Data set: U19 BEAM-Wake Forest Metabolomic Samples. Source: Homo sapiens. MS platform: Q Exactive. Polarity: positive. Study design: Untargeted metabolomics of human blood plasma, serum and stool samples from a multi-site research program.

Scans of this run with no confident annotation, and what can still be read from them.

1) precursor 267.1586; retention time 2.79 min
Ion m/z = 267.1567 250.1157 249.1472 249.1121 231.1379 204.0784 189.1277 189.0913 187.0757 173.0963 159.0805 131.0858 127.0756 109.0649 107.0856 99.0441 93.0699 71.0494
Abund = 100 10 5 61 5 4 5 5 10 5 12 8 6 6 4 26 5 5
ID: Low-mass fragments fit 131.0858 C10H11+, 127.0756 C7H11O2+, 109.0649 C7H9O+, 107.0856 C8H11+, 99.0441 C5H7O2+, 93.0699 C7H9+, 71.0494 C4H7O+.

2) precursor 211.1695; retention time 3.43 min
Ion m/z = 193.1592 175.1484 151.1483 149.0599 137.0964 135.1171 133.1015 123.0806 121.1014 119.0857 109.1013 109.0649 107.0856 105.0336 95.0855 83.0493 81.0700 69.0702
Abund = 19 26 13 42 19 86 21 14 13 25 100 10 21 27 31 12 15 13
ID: C13H23O2+; most likely C13H22O2 as [M+H]+. No structure assigned. Estimated probability 0.83.
Peak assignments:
  193.1592: C13H21O+
  175.1484: C13H19+
  151.1483: C11H19+
  137.0964: C9H13O+
  135.1171: C10H15+
  133.1015: C10H13+
  123.0806: C8H11O+
  121.1014: C9H13+
  109.1013: C8H13+
  109.0649: C7H9O+
  107.0856: C8H11+
  95.0855: C7H11+
  83.0493: C5H7O+
  81.0700: C6H9+
  69.0702: C5H9+

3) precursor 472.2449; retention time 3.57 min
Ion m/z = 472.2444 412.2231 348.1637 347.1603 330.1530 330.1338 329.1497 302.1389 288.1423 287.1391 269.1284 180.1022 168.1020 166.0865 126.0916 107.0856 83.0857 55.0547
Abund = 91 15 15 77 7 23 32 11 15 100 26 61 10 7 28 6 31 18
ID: Best ion formula, uncertain: C25H34N3O6+. Estimated probability 0.59.
Peak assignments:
  472.2444: precursor
  412.2231: C23H30N3O4+
  347.1603: C18H23N2O5+
  330.1338: C18H20NO5+
  329.1497: C18H21N2O4+
  302.1389: C17H20NO4+
  287.1391: C16H19N2O3+
  269.1284: C16H17N2O2+
  180.1022: C10H14NO2+
  168.1020: C9H14NO2+
  166.0865: C9H12NO2+
  126.0916: C7H12NO+
  107.0856: C8H11+
  83.0857: C6H11+
  55.0547: C4H7+

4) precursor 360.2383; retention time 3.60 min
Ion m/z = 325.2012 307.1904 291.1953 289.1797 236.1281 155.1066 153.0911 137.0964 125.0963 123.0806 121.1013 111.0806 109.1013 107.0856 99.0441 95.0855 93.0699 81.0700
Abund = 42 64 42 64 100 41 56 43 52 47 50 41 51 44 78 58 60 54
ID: Best ion formula, uncertain: C18H34NO6+. Estimated probability 0.80.
Peak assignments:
  325.2012: C18H29O5+
  307.1904: C18H27O4+
  289.1797: C18H25O3+
  155.1066: C9H15O2+
  153.0911: C9H13O2+
  137.0964: C9H13O+
  125.0963: C8H13O+
  123.0806: C8H11O+
  121.1013: C9H13+
  111.0806: C7H11O+
  109.1013: C8H13+
  107.0856: C8H11+
  99.0441: C5H7O2+
  95.0855: C7H11+
  93.0699: C7H9+
  81.0700: C6H9+

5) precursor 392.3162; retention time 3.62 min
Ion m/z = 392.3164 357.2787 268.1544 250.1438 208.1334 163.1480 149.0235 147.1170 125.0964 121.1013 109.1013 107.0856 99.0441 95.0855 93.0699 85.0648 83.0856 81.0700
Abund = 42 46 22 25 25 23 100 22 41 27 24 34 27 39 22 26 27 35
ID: Best ion formula, uncertain: C24H42NO3+. Estimated probability 0.86.
Peak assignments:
  392.3164: precursor
  357.2787: C24H37O2+
  250.1438: C14H20NO3+
  208.1334: C12H18NO2+
  163.1480: C12H19+
  149.0235: C8H5O3+
  147.1170: C11H15+
  125.0964: C8H13O+
  121.1013: C9H13+
  109.1013: C8H13+
  107.0856: C8H11+
  99.0441: C5H7O2+
  95.0855: C7H11+
  93.0699: C7H9+
  85.0648: C5H9O+
  83.0856: C6H11+
  81.0700: C6H9+

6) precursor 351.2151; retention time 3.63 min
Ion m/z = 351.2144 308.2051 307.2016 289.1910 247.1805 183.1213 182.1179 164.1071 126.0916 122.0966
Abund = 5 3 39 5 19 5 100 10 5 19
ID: Best ion formula, uncertain: C18H32NaO5+. A better scan would help confirm this. Some main peaks are unassigned, so the spectrum may be mixed.

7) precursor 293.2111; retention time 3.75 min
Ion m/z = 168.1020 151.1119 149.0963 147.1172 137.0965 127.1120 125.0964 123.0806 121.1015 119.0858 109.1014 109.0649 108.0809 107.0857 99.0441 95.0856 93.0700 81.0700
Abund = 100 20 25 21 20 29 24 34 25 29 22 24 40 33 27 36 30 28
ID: C18H29O3+; most likely C18H28O3 as [M+H]+. No structure assigned. Estimated probability 0.91.
Peak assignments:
  151.1119: C10H15O+
  149.0963: C10H13O+
  147.1172: C11H15+
  137.0965: C9H13O+
  127.1120: C8H15O+
  125.0964: C8H13O+
  123.0806: C8H11O+
  121.1015: C9H13+
  119.0858: C9H11+
  109.1014: C8H13+
  109.0649: C7H9O+
  107.0857: C8H11+
  99.0441: C5H7O2+
  95.0856: C7H11+
  93.0700: C7H9+
  81.0700: C6H9+

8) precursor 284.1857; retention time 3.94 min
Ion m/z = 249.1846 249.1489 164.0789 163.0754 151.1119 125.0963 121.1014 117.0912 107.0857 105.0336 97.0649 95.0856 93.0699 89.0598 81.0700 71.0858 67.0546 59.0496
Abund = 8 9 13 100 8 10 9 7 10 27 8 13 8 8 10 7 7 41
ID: C15H26NO4+; most likely C15H22O4 as [M+NH4]+. No structure assigned. Some main peaks are unassigned, so the spectrum may be mixed.

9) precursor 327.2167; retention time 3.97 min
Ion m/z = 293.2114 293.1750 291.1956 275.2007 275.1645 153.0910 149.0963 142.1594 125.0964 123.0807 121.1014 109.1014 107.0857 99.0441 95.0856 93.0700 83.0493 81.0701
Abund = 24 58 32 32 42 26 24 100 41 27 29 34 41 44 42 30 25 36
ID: C18H31O5+; most likely C18H30O5 as [M+H]+. No structure assigned. Estimated probability 0.83.
Peak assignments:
  293.1750: C17H25O4+
  291.1956: C18H27O3+
  275.1645: C17H23O3+
  153.0910: C9H13O2+
  149.0963: C10H13O+
  125.0964: C8H13O+
  123.0807: C8H11O+
  121.1014: C9H13+
  109.1014: C8H13+
  107.0857: C8H11+
  99.0441: C5H7O2+
  95.0856: C7H11+
  93.0700: C7H9+
  83.0493: C5H7O+
  81.0701: C6H9+

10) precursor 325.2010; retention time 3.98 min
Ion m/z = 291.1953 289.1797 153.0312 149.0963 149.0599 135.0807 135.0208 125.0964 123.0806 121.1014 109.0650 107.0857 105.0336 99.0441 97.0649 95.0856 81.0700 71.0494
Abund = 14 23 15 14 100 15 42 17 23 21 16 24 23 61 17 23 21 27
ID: C18H29O5+; most likely C18H28O5 as [M+H]+. No structure assigned. Estimated probability 0.75.
Peak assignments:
  289.1797: C18H25O3+
  149.0963: C10H13O+
  149.0599: C9H9O2+
  135.0807: C9H11O+
  125.0964: C8H13O+
  123.0806: C8H11O+
  121.1014: C9H13+
  109.0650: C7H9O+
  107.0857: C8H11+
  105.0336: C7H5O+
  99.0441: C5H7O2+
  97.0649: C6H9O+
  95.0856: C7H11+
  81.0700: C6H9+
  71.0494: C4H7O+

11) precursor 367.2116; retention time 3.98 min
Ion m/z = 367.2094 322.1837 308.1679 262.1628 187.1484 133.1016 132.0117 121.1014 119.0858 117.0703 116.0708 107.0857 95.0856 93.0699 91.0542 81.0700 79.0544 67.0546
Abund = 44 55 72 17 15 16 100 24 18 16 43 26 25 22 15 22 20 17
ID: Best ion formula, uncertain: C20H31O6+. A better scan would help confirm this. Estimated probability 0.81.
Peak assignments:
  367.2094: precursor
  187.1484: C14H19+
  133.1016: C10H13+
  121.1014: C9H13+
  119.0858: C9H11+
  117.0703: C9H9+
  107.0857: C8H11+
  95.0856: C7H11+
  93.0699: C7H9+
  91.0542: C7H7+
  81.0700: C6H9+
  79.0544: C6H7+
  67.0546: C5H7+

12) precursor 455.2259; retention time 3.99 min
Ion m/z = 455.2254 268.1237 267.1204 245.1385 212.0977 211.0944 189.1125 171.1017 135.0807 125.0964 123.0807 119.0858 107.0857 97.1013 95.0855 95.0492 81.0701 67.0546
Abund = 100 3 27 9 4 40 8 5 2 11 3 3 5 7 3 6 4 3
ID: Best ion formula, uncertain: C21H36NaO9+.
Peak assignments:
  455.2254: precursor
  267.1204: C12H20NaO5+
  245.1385: C12H21O5+
  211.0944: C9H16NaO4+
  189.1125: C9H17O4+
  171.1017: C9H15O3+
  135.0807: C9H11O+
  125.0964: C8H13O+
  123.0807: C8H11O+
  119.0858: C9H11+
  107.0857: C8H11+
  97.1013: C7H13+
  95.0855: C7H11+
  95.0492: C6H7O+
  81.0701: C6H9+
  67.0546: C5H7+

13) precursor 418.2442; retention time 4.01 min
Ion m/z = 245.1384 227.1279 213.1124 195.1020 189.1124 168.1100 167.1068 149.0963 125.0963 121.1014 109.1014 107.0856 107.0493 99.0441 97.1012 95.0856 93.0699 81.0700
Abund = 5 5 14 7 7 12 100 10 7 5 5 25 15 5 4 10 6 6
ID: C20H36NO8+; most likely C20H32O8 as [M+NH4]+. No structure assigned. Estimated probability 0.74.
Peak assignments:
  245.1384: C12H21O5+
  227.1279: C12H19O4+
  213.1124: C11H17O4+
  195.1020: C11H15O3+
  189.1124: C9H17O4+
  167.1068: C10H15O2+
  149.0963: C10H13O+
  125.0963: C8H13O+
  121.1014: C9H13+
  109.1014: C8H13+
  107.0856: C8H11+
  107.0493: C7H7O+
  99.0441: C5H7O2+
  97.1012: C7H13+
  95.0856: C7H11+
  93.0699: C7H9+
  81.0700: C6H9+

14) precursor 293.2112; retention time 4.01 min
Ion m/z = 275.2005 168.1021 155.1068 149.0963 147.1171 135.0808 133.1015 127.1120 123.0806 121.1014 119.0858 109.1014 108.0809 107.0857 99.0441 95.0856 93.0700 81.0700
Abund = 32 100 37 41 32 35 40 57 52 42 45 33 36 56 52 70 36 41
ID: Ion formula C18H29O3+; adduct and structure open. Estimated probability 1.00.
Peak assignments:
  275.2005: C18H27O2+
  155.1068: C9H15O2+
  149.0963: C10H13O+
  147.1171: C11H15+
  135.0808: C9H11O+
  133.1015: C10H13+
  127.1120: C8H15O+
  123.0806: C8H11O+
  121.1014: C9H13+
  119.0858: C9H11+
  109.1014: C8H13+
  107.0857: C8H11+
  99.0441: C5H7O2+
  95.0856: C7H11+
  93.0700: C7H9+
  81.0700: C6H9+

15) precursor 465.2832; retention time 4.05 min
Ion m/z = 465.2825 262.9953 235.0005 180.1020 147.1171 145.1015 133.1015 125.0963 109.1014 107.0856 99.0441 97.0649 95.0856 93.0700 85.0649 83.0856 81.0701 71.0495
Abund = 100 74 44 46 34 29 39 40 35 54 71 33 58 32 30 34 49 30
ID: Low-mass fragments fit 147.1171 C11H15+, 145.1015 C11H13+, 133.1015 C10H13+, 125.0963 C8H13O+, 109.1014 C8H13+, 107.0856 C8H11+, 99.0441 C5H7O2+, 97.0649 C6H9O+, 95.0856 C7H11+, 93.0700 C7H9+, 85.0649 C5H9O+, 83.0856 C6H11+, 81.0701 C6H9+, 71.0495 C4H7O+.

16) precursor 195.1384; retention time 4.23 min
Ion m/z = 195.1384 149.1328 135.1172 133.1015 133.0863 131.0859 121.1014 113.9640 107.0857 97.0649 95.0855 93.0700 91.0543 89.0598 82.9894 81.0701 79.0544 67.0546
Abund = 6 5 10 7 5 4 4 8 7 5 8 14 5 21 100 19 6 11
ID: Ion formula C12H19O2+; adduct and structure open. Some main peaks are unassigned, so the spectrum may be mixed.

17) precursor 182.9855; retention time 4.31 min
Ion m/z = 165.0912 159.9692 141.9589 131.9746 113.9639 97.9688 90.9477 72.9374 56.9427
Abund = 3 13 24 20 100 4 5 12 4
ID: Reads as inorganic or metal-containing ion. Estimated probability 0.80.

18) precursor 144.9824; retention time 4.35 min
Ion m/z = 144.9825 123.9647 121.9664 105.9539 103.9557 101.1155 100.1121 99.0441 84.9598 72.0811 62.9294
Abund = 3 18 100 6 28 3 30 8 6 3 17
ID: Reads as inorganic or metal-containing ion. A better scan would help confirm this. Estimated probability 0.78.

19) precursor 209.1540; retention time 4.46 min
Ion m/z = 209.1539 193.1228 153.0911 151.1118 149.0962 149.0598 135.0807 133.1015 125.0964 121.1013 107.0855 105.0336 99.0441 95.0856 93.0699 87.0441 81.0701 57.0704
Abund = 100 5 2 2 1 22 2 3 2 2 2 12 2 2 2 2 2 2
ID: C13H21O2+; most likely C13H20O2 as [M+H]+. No structure assigned. Estimated probability 0.83.
Possible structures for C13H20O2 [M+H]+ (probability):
  CC(=O)C=CC12OC1(C)CCCC2(C)C: 0.12
  CC1=CC(=O)CC(C)(C)C1C=CC(C)O: 0.06
  something else: 0.82
Peak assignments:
  209.1539: precursor
  193.1228: C12H17O2+
  153.0911: C9H13O2+
  151.1118: C10H15O+
  149.0962: C10H13O+
  135.0807: C9H11O+
  133.1015: C10H13+
  125.0964: C8H13O+
  121.1013: C9H13+
  107.0855: C8H11+
  105.0336: C7H5O+
  99.0441: C5H7O2+
  95.0856: C7H11+
  93.0699: C7H9+
  87.0441: C4H7O2+
  81.0701: C6H9+
  57.0704: C4H9+

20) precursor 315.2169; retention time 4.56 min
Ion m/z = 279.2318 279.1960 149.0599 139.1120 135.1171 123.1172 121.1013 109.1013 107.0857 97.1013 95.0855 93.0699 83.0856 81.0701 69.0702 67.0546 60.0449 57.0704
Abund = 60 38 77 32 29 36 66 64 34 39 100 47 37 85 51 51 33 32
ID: C17H31O5+; most likely C17H30O5 as [M+H]+. No structure assigned. Estimated probability 0.80.
Peak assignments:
  279.1960: C17H27O3+
  149.0599: C9H9O2+
  139.1120: C9H15O+
  135.1171: C10H15+
  123.1172: C9H15+
  121.1013: C9H13+
  109.1013: C8H13+
  107.0857: C8H11+
  97.1013: C7H13+
  95.0855: C7H11+
  93.0699: C7H9+
  83.0856: C6H11+
  81.0701: C6H9+
  69.0702: C5H9+
  67.0546: C5H7+
  57.0704: C4H9+

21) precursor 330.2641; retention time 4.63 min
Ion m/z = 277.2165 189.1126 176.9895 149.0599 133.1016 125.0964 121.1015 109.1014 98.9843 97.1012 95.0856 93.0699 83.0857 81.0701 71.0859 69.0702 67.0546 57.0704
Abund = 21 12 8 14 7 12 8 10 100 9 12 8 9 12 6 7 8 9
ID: C18H36NO4+; most likely C18H32O4 as [M+NH4]+. No structure assigned. Some main peaks are unassigned, so the spectrum may be mixed.

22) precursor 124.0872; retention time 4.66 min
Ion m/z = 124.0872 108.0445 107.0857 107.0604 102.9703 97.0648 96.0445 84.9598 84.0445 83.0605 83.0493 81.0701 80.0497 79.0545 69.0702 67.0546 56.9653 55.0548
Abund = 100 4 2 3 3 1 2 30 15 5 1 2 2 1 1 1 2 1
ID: Best ion formula, uncertain: C6H10N3+. This spectrum alone may not be enough to confirm it.

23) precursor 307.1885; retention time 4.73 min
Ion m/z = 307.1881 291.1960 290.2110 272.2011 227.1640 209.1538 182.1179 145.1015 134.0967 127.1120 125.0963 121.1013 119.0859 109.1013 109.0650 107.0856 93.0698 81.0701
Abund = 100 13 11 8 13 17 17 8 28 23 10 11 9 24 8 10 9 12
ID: Low-mass fragments fit 134.0967 C9H12N+, 127.1120 C8H15O+, 125.0963 C8H13O+, 121.1013 C9H13+, 109.1013 C8H13+, 109.0650 C7H9O+, 107.0856 C8H11+, 93.0698 C7H9+, 81.0701 C6H9+.

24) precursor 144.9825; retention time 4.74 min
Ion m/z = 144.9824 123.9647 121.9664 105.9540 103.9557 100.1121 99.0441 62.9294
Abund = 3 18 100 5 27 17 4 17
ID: Reads as inorganic or metal-containing ion. Estimated probability 0.80.

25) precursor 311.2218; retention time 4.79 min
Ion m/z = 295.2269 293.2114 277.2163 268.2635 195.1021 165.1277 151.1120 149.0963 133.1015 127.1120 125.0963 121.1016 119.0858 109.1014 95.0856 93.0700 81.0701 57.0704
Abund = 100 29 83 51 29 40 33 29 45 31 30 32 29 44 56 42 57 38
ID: Ion formula C18H31O4+; adduct and structure open. Estimated probability 1.00.
Peak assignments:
  293.2114: C18H29O3+
  195.1021: C11H15O3+
  165.1277: C11H17O+
  151.1120: C10H15O+
  149.0963: C10H13O+
  133.1015: C10H13+
  127.1120: C8H15O+
  125.0963: C8H13O+
  121.1016: C9H13+
  119.0858: C9H11+
  109.1014: C8H13+
  95.0856: C7H11+
  93.0700: C7H9+
  81.0701: C6H9+
  57.0704: C4H9+
